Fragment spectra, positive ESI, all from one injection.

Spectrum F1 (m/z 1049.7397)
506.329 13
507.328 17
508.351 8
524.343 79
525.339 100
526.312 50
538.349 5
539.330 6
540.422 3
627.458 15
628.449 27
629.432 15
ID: Ion formula probably C52H109N2O14P2+. What was isolated is the M+2 isotope of that ion. Elutes at 549 s.

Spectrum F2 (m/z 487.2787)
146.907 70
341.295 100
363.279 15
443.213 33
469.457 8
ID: C23H45NaO7P+; most likely C23H45O7P as [M+Na]+. No structure assigned. Likely class: Glycerophospholipids. A better scan would help confirm this. (p = 0.84). Elutes at 549 s.
Possible structures for C23H45O7P [M+Na]+ (probability): CCCCCCCCCCCCCCCCCC(=O)OCC(O)COP1(=O)OCCO1 (in silico): 15% | other: 85%

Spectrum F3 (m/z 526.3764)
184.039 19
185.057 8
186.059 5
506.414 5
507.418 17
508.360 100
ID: Ion formula probably C26H55NO7P+. What was isolated is the M+2 isotope of that ion. Elutes at 556 s.

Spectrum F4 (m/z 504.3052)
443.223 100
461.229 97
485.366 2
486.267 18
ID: Ion formula probably C23H48NNaO7P+. A better scan would help confirm this. Some main peaks are unassigned, so the spectrum may be mixed. Elutes at 565 s.

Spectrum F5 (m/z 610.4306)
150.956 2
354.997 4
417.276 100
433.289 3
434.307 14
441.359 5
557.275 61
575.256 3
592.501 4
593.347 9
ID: Ion formula probably C34H60NO8+. A better scan would help confirm this. Elutes at 566 s.

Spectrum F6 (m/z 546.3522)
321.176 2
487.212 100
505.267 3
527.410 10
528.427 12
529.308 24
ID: Ion formula probably C26H54NNaO7P+. Some main peaks are unassigned, so the spectrum may be mixed. Elutes at 567 s.

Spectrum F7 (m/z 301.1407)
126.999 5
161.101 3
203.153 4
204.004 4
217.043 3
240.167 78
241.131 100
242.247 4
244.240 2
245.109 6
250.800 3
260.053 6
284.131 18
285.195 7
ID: Composition C16H22NaO4+; not identified further. This ion alone may not settle the call. Some main peaks are unassigned, so the spectrum may be mixed. Elutes at 573 s.

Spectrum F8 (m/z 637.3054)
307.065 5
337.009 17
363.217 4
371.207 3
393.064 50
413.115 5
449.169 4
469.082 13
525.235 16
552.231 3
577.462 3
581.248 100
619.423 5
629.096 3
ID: Ion formula probably C33H51O8P2+. A better scan would help confirm this. Elutes at 580 s.

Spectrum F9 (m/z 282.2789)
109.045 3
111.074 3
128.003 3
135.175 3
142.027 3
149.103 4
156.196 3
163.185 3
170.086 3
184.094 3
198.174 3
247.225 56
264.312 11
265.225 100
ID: Ion formula probably C18H36NO+. Some main peaks are unassigned, so the spectrum may be mixed. Elutes at 582 s.

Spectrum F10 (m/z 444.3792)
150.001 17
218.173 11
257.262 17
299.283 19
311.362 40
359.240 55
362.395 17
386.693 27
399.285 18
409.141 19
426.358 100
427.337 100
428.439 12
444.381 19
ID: Reads as siloxane background ion. A better scan would help confirm this. (p = 0.93). Elutes at 586 s.

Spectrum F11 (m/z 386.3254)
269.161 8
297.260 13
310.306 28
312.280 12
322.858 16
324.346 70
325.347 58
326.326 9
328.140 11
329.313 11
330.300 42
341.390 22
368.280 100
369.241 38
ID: Ion formula probably C22H44NO4+. Some main peaks are unassigned, so the spectrum may be mixed. Elutes at 592 s.

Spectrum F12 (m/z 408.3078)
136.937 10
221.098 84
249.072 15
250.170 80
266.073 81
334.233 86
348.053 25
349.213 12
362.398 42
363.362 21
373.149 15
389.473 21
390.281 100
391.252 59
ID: Ion formula probably C22H43NNaO4+. This ion alone may not settle the call. Some main peaks are unassigned, so the spectrum may be mixed. Elutes at 595 s.

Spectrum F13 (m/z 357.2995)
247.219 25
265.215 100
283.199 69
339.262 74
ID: Composition C21H41O4+; not identified further. A better scan would help confirm this. Some main peaks are unassigned, so the spectrum may be mixed. Elutes at 598 s.

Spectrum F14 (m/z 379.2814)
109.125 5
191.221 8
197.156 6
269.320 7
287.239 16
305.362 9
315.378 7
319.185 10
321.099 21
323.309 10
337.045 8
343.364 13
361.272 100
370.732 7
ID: Ion formula probably C21H40NaO4+. (p = 0.51). Elutes at 599 s.
Annotated peaks: 361.272: C21H38NaO3+ (H2O lost)

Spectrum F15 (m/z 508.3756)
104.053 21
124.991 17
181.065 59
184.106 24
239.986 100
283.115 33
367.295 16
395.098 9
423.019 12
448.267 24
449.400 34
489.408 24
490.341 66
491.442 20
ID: Ion formula probably C26H55NO6P+. Elutes at 600 s.

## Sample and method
Acquired on: LTQ Velos ETD
Study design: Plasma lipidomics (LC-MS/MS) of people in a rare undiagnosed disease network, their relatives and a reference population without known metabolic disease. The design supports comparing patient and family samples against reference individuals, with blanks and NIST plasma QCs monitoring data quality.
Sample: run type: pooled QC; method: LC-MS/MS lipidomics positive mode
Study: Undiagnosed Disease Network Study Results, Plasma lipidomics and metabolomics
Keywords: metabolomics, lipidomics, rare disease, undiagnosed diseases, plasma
